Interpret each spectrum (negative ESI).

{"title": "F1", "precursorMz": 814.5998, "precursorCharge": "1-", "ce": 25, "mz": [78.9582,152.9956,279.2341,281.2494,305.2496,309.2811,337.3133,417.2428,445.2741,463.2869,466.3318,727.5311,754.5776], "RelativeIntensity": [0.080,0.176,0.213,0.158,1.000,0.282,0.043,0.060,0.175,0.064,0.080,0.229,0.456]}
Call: Tentatively the lipid PC O-36:3 (C44H84NO7P, [M+HCOO]-). It comes off at 10.6 min.
Peak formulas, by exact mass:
- m/z 754.5776 C43H81NO7P- loss of C2H4O2
- m/z 727.5311 C41H76O8P- loss of C4H9NO
- m/z 466.3318 C23H49NO6P-
- m/z 445.2741 C23H42O6P-
- m/z 417.2428 C21H38O6P-
- m/z 309.2811 C20H37O2-
- m/z 305.2496 C20H33O2-
- m/z 281.2494 C18H33O2-
- m/z 279.2341 C18H31O2-
- m/z 152.9956 C3H6O5P-

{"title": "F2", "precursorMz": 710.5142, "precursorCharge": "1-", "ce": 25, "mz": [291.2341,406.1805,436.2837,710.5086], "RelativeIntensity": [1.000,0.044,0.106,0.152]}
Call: Ion formula probably C40H73NO7P-. It comes off at 10.8 min.
Peak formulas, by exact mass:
- m/z 710.5086 precursor
- m/z 436.2837 C21H43NO6P-
- m/z 291.2341 C19H31O2-

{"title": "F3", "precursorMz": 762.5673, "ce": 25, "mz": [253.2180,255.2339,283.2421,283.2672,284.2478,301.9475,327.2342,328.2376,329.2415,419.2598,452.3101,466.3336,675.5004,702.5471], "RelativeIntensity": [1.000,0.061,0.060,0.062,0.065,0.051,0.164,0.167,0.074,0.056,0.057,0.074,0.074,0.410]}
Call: Tentatively the lipid PC O-32:1 (C40H80NO7P, [M+HCOO]-). It comes off at 10.6 min.
Peak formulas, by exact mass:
- m/z 702.5471 C39H77NO7P- loss of C2H4O2
- m/z 675.5004 C37H72O8P- loss of C4H9NO
- m/z 419.2598 C28H35O3-
- m/z 327.2342 C22H31O2-
- m/z 255.2339 C16H31O2-
- m/z 253.2180 C16H29O2-

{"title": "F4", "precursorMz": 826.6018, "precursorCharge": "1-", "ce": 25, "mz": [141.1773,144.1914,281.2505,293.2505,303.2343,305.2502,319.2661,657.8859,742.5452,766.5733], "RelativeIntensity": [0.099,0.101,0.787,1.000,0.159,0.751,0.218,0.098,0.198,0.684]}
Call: Ion C46H85NO9P-, likely [M+HCOO]- of C45H84NO7P; structure open. Likely class: Glycerophospholipids. This scan alone may not settle the call. It comes off at 11.0 min.
Peak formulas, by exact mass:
- m/z 319.2661 C21H35O2-
- m/z 305.2502 C20H33O2-
- m/z 303.2343 C20H31O2-

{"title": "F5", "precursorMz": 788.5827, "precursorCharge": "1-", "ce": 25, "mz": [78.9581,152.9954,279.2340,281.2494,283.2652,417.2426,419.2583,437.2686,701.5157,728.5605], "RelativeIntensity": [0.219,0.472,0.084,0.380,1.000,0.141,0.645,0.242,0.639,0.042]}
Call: Ion formula probably C43H83NO9P-. Likely class: Glycerophospholipids. The spectrum may be mixed. It comes off at 10.8 min.
Peak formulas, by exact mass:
- m/z 728.5605 C41H79NO7P- loss of C2H4O2
- m/z 701.5157 C39H74O8P- loss of C4H9NO
- m/z 437.2686 C21H42O7P-
- m/z 419.2583 C21H40O6P-
- m/z 417.2426 C21H38O6P-
- m/z 283.2652 C18H35O2-
- m/z 281.2494 C18H33O2-
- m/z 279.2340 C18H31O2-
- m/z 152.9954 C3H6O5P-

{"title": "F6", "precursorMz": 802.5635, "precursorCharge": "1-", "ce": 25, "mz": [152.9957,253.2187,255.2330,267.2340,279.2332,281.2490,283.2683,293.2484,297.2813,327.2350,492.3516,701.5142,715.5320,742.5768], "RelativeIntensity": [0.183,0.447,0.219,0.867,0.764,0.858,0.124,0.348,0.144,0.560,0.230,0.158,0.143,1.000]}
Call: Ion C43H81NO10P-, likely [M-H]- of C43H82NO10P; structure open. Likely class: Glycerophospholipids. The spectrum may be mixed. It comes off at 10.9 min.
Peak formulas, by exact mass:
- m/z 715.5320 C40H76O8P- loss of C3H5NO2
- m/z 701.5142 C39H74O8P-
- m/z 297.2813 C19H37O2-
- m/z 281.2490 C18H33O2-
- m/z 279.2332 C18H31O2-
- m/z 267.2340 C17H31O2-
- m/z 255.2330 C16H31O2-
- m/z 253.2187 C16H29O2-
- m/z 152.9957 C3H6O5P-

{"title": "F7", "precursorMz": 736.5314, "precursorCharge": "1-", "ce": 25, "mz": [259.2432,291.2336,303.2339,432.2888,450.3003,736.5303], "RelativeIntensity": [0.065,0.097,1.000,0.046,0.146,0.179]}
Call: Ion formula probably C42H75NO7P-. It comes off at 10.8 min.
Peak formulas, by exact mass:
- m/z 736.5303 precursor
- m/z 450.3003 C22H45NO6P-
- m/z 432.2888 C22H43NO5P-
- m/z 303.2339 C20H31O2-
- m/z 291.2336 C19H31O2-
- m/z 259.2432 C19H31-

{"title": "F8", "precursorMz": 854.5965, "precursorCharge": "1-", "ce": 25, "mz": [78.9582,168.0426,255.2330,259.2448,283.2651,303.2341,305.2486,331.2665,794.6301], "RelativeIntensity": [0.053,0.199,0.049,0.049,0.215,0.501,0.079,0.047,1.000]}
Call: The ion is C47H85NO10P-. Some main peaks are unassigned, so the spectrum may be mixed. It comes off at 10.9 min.

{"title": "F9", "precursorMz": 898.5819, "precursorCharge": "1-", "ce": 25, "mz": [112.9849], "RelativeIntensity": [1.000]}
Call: The ion is C46H86NNaO12P-. This ion alone may not settle the call. It comes off at 10.6 min.

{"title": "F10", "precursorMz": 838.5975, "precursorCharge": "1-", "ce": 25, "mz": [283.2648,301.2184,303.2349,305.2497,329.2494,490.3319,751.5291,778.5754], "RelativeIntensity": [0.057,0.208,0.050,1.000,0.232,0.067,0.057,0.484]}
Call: Likely the lipid PC O-38:5 (C46H84NO7P, [M+HCOO]-). It comes off at 10.6 min.
Peak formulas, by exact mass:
- m/z 778.5754 C45H81NO7P- loss of C2H4O2
- m/z 751.5291 C43H76O8P- loss of C4H9NO
- m/z 490.3319 C25H49NO6P-
- m/z 329.2494 C22H33O2-
- m/z 305.2497 C20H33O2-
- m/z 301.2184 C20H29O2-
- m/z 283.2648 C18H35O2-

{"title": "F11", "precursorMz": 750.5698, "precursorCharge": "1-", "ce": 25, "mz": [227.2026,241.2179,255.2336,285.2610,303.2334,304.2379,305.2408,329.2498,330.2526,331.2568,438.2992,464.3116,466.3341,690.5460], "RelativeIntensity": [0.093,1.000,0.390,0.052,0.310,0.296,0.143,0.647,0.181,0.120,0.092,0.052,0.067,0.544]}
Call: Tentatively the lipid PC O-31:0 (C39H80NO7P, [M+HCOO]-). The spectrum may be mixed. It comes off at 10.5 min.
Peak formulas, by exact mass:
- m/z 690.5460 C38H77NO7P- loss of C2H4O2
- m/z 438.2992 C21H45NO6P-
- m/z 329.2498 C22H33O2-
- m/z 303.2334 C20H31O2-
- m/z 255.2336 C16H31O2-
- m/z 241.2179 C15H29O2-
- m/z 227.2026 C14H27O2-

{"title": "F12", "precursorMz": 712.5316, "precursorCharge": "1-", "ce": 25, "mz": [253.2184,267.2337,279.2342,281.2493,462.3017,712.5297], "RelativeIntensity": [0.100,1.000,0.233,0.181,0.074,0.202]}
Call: Ion formula probably C40H75NO7P-. It comes off at 10.9 min.
Peak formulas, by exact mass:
- m/z 712.5297 precursor
- m/z 281.2493 C18H33O2-
- m/z 279.2342 C18H31O2-
- m/z 267.2337 C17H31O2-
- m/z 253.2184 C16H29O2-

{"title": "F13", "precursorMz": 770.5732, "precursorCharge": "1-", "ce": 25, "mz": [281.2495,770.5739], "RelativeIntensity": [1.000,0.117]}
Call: Ion C43H81NO8P-, likely [M-H]- of C43H82NO8P; structure open. Likely class: Glycerophospholipids. It comes off at 10.7 min.
Peak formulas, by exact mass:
- m/z 770.5739 precursor
- m/z 281.2495 C18H33O2-
Candidates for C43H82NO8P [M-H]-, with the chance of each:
- 11% PE-NMe2(18:1(11Z)/18:1(9Z)), CCCCCCC=CCCCCCCCCCC(=O)OCC(COP(=O)(O)OCCN(C)C)OC(=O)CCCCCCCC=CCCCCCCCC
- 89% something else

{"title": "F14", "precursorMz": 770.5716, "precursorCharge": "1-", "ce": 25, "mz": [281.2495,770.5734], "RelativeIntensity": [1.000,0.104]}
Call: Ion C43H81NO8P-, likely [M-H]- of C43H82NO8P; structure open. Likely class: Glycerophospholipids. It comes off at 10.5 min.
Peak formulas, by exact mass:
- m/z 770.5734 precursor
- m/z 281.2495 C18H33O2-
Candidates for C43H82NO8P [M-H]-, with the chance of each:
- 11% PE-NMe2(18:1(11Z)/18:1(9Z)), CCCCCCC=CCCCCCCCCCC(=O)OCC(COP(=O)(O)OCCN(C)C)OC(=O)CCCCCCCC=CCCCCCCCC
- 89% something else

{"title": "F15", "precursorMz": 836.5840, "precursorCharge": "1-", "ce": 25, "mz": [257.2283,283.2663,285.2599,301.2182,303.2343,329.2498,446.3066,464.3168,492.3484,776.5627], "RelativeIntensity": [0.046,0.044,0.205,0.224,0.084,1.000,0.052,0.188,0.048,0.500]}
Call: Ion C47H83NO9P-, likely [M+HCOO]- of C46H82NO7P; structure open. Likely class: Glycerophospholipids. It comes off at 10.4 min.
Peak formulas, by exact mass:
- m/z 776.5627 C45H79NO7P- loss of C2H4O2
- m/z 492.3484 C25H51NO6P-
- m/z 464.3168 C23H47NO6P-
- m/z 329.2498 C22H33O2-
- m/z 303.2343 C20H31O2-
- m/z 301.2182 C20H29O2-
- m/z 285.2599 C21H33-
- m/z 257.2283 C19H29-

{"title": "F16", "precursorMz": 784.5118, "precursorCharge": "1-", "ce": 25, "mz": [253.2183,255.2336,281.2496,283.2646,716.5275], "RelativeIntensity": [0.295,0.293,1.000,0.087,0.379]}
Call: Likely the lipid PE 34:1 (C39H76NO8P, [M-H+HCOONa]-). This ion alone may not settle the call. It comes off at 11.0 min.
Peak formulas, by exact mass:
- m/z 716.5275 C39H75NO8P- loss of CHNaO2
- m/z 283.2646 C18H35O2-
- m/z 281.2496 C18H33O2-
- m/z 255.2336 C16H31O2-
- m/z 253.2183 C16H29O2-

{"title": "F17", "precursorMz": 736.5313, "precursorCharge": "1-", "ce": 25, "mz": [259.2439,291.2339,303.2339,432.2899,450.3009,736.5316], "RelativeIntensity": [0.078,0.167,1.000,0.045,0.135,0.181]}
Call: Ion formula probably C42H75NO7P-. It comes off at 10.7 min.
Peak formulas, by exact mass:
- m/z 736.5316 precursor
- m/z 450.3009 C22H45NO6P-
- m/z 432.2899 C22H43NO5P-
- m/z 303.2339 C20H31O2-
- m/z 291.2339 C19H31O2-
- m/z 259.2439 C19H31-

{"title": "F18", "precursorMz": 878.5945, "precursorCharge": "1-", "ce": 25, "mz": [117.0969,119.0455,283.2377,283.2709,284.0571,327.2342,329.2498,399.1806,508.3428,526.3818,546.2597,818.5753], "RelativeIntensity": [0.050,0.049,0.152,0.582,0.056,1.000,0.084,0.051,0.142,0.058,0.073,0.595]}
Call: The ion is C49H85NO10P-. It comes off at 10.4 min.

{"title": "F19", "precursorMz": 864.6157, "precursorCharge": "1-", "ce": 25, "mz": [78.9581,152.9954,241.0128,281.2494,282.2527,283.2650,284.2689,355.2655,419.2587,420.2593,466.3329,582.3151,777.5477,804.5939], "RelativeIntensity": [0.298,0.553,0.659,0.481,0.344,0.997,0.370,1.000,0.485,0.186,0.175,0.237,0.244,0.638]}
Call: Ion formula probably C49H87NO9P-. The spectrum may be mixed. It comes off at 10.5 min.
Peak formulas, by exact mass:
- m/z 804.5939 C47H83NO7P- loss of C2H4O2
- m/z 777.5477 C45H78O8P- loss of C4H9NO
- m/z 419.2587 C21H40O6P-
- m/z 355.2655 C24H35O2-
- m/z 283.2650 C18H35O2-
- m/z 281.2494 C18H33O2-
- m/z 241.0128 C6H10O8P-
- m/z 152.9954 C3H6O5P-

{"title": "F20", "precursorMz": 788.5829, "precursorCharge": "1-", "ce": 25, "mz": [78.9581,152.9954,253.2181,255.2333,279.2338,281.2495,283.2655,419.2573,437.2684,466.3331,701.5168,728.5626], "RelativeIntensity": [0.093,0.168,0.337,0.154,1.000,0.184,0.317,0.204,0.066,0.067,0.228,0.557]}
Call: Ion formula probably C43H83NO9P-. Likely class: Glycerophospholipids. It comes off at 10.5 min.
Peak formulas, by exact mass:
- m/z 728.5626 C41H79NO7P- loss of C2H4O2
- m/z 701.5168 C42H72NO5P-•
- m/z 437.2684 C21H42O7P-
- m/z 419.2573 C21H40O6P-
- m/z 283.2655 C18H35O2-
- m/z 281.2495 C18H33O2-
- m/z 279.2338 C18H31O2-
- m/z 255.2333 C16H31O2-
- m/z 253.2181 C16H29O2-
- m/z 152.9954 C3H6O5P-

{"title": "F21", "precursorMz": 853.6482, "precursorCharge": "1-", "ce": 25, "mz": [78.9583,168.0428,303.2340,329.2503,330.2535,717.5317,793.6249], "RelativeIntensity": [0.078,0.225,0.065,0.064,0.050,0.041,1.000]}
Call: Likely the lipid SM 42:4;O2 (C47H89N2O6P, [M+HCOO]-). It comes off at 10.8 min.
Peak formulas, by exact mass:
- m/z 793.6249 C46H86N2O6P- loss of C2H4O2
- m/z 329.2503 C22H33O2-
- m/z 303.2340 C20H31O2-
- m/z 168.0428 C4H11NO4P-
- m/z 78.9583 O3P-

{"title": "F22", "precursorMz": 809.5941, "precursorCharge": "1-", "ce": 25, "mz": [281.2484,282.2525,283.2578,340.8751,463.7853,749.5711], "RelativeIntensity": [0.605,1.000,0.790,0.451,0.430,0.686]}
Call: Ion formula probably C43H86O11P-. It comes off at 10.7 min.

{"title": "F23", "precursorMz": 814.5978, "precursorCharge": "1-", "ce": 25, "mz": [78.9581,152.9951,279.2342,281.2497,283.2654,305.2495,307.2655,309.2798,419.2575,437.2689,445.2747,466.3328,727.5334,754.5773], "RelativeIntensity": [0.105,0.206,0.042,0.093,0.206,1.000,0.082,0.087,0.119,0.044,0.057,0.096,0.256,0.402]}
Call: Tentatively the lipid PC O-36:3 (C44H84NO7P, [M+HCOO]-). It comes off at 11.0 min.
Peak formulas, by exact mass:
- m/z 754.5773 C43H81NO7P- loss of C2H4O2
- m/z 727.5334 C44H74NO5P-•
- m/z 466.3328 C23H49NO6P-
- m/z 437.2689 C21H42O7P-
- m/z 419.2575 C21H40O6P-
- m/z 309.2798 C20H37O2-
- m/z 307.2655 C20H35O2-
- m/z 305.2495 C20H33O2-
- m/z 283.2654 C18H35O2-
- m/z 281.2497 C18H33O2-
- m/z 279.2342 C18H31O2-

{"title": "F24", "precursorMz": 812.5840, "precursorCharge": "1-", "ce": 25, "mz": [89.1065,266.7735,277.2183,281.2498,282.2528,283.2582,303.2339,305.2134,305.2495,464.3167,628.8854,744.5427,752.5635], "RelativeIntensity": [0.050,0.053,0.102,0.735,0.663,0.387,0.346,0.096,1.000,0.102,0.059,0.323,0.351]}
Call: Ion C45H83NO9P-, likely [M+HCOO]- of C44H82NO7P; structure open. Likely class: Glycerophospholipids. This scan alone may not settle the call. It comes off at 11.0 min.
Peak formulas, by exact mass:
- m/z 752.5635 C43H79NO7P- loss of C2H4O2
- m/z 464.3167 C23H47NO6P-
- m/z 305.2495 C20H33O2-
- m/z 305.2134 C19H29O3-
- m/z 303.2339 C20H31O2-
- m/z 281.2498 C18H33O2-
- m/z 277.2183 C18H29O2-

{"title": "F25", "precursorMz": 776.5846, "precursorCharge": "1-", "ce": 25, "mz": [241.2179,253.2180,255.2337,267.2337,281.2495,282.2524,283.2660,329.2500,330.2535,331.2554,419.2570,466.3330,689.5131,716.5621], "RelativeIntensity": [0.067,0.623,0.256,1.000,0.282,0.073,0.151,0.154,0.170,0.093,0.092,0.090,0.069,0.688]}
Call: Tentatively the lipid PC O-33:1 (C41H82NO7P, [M+HCOO]-). It comes off at 10.8 min.
Peak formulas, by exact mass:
- m/z 716.5621 C40H79NO7P- loss of C2H4O2
- m/z 689.5131 C38H74O8P- loss of C4H9NO
- m/z 419.2570 C21H40O6P-
- m/z 329.2500 C22H33O2-
- m/z 283.2660 C18H35O2-
- m/z 281.2495 C18H33O2-
- m/z 267.2337 C17H31O2-
- m/z 255.2337 C16H31O2-
- m/z 253.2180 C16H29O2-
- m/z 241.2179 C15H29O2-

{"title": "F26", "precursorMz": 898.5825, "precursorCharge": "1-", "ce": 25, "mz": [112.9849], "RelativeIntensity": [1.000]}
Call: The ion is C46H86NNaO12P-. This ion alone may not settle the call. It comes off at 10.9 min.

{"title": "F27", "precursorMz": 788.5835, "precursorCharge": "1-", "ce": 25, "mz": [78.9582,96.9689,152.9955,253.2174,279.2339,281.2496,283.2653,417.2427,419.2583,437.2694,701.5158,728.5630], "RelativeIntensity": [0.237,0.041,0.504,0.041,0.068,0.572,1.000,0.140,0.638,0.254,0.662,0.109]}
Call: Ion formula probably C43H83NO9P-. Likely class: Glycerophospholipids. The spectrum may be mixed. It comes off at 10.9 min.
Peak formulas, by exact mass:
- m/z 728.5630 C41H79NO7P- loss of C2H4O2
- m/z 701.5158 C39H74O8P- loss of C4H9NO
- m/z 437.2694 C21H42O7P-
- m/z 419.2583 C21H40O6P-
- m/z 417.2427 C21H38O6P-
- m/z 283.2653 C18H35O2-
- m/z 281.2496 C18H33O2-
- m/z 279.2339 C18H31O2-
- m/z 253.2174 C16H29O2-
- m/z 152.9955 C3H6O5P-
- m/z 96.9689 H2O4P-

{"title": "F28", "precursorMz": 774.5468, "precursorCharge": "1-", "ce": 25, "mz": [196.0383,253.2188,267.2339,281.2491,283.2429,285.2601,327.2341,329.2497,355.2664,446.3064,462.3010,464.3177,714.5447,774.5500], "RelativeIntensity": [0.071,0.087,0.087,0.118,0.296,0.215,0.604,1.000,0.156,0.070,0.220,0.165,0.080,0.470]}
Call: Ion C45H77NO7P-, likely [M-H]- of C45H78NO7P; structure open. Likely class: Glycerophospholipids. It comes off at 10.9 min.
Peak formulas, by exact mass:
- m/z 774.5500 precursor
- m/z 464.3177 C30H42NO3-
- m/z 462.3010 C23H45NO6P-
- m/z 446.3064 C23H45NO5P-
- m/z 329.2497 C22H33O2-
- m/z 327.2341 C22H31O2-
- m/z 285.2601 C21H33-
- m/z 281.2491 C18H33O2-
- m/z 267.2339 C17H31O2-
- m/z 253.2188 C16H29O2-
- m/z 196.0383 C5H11NO5P-

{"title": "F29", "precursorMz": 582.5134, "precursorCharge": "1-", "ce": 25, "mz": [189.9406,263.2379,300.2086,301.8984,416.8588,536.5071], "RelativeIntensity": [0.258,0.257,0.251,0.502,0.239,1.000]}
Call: The ion is C35H68NO5-. Likely class: Sphingolipids. This scan alone may not settle the call. It comes off at 10.9 min.
Peak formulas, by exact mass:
- m/z 536.5071 C34H66NO3- loss of CH2O2
- m/z 263.2379 C18H31O-

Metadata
Species: Homo sapiens
Mass spectrometer: ABI Sciex 6600 TripleTOF
Sample: material: Cultured cells; genotype: wild type; strain: PLC/PRF/5 (PLC) hepatocellular carcinoma cell line; chromatography: HILIC; ACQUITY UPLC BEH Amide (100 x 2.1mm,1.7um)
Title: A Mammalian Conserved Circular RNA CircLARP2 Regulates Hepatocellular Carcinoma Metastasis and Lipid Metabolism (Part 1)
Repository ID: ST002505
